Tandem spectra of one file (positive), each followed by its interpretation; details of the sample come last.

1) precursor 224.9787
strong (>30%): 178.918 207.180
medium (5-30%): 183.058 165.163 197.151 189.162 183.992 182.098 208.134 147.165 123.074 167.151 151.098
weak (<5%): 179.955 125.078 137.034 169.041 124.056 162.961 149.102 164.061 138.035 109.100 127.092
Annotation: No annotation. Observed at 5008 s.

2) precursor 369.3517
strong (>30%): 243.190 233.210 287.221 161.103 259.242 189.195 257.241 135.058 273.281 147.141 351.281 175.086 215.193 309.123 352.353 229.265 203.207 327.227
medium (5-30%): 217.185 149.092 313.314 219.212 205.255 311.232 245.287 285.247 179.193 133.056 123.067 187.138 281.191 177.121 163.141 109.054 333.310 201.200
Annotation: The ion is C27H45+. A better scan would help confirm this. Much of the strong signal is not assigned to this ion. Observed at 4704 s.

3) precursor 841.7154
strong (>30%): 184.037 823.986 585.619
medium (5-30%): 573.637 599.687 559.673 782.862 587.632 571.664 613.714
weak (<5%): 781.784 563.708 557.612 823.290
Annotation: Tentatively the lipid SM 44:1;O3 (C49H99N2O7P, [M+H-H2O]+). Observed at 4269 s.
Peaks:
- 184.037 C4H11NO5P+

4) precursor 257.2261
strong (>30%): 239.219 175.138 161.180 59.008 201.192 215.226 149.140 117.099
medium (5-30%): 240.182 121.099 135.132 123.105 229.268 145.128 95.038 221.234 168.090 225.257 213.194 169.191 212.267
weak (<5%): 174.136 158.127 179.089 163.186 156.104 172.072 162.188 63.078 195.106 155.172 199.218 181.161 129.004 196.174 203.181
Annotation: The ion is C19H29+. A better scan would help confirm this. Much of the strong signal is not assigned to this ion. Observed at 4422 s.

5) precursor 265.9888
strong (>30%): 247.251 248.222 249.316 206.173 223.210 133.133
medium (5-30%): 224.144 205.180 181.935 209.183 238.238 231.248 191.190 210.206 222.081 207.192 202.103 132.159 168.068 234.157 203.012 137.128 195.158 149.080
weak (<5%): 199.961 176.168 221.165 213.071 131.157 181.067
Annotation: Reads as inorganic or metal-containing ion. A better scan would help confirm this. Observed at 4630 s.

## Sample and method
Organism or sample type: Homo sapiens
Mass spectrometer: LTQ Orbitrap Velos
This injection: method: lipidomics LC-MS/MS, positive mode, HSS T3, LTQ Orbitrap Velos; material: primary lung fibroblasts; time: 36 h; treatment: icMERS-CoV infection
Title: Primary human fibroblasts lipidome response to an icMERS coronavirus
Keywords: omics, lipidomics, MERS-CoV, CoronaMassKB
